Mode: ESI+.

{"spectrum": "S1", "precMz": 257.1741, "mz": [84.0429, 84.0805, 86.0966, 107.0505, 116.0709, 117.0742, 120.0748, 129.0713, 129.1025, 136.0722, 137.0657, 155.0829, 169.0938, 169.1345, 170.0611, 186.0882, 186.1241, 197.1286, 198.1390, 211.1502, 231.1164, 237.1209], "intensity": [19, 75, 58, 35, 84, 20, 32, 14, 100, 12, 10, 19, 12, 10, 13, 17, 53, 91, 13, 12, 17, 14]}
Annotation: Fragments with one fitting formula: 86.0966 C5H12N+, 84.0805 C5H10N+. Commonly read as 86.0966 (leucine or isoleucine immonium), 84.0805 (lysine or pipecolate immonium), though other structures fit. Formula: undetermined. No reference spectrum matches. It comes off at 86 s.

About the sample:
Organism or sample type: Escherichia coli
MS platform: maXis 4G
This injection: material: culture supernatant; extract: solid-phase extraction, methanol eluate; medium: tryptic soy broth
Title: AMG Bloom Attack
Accession: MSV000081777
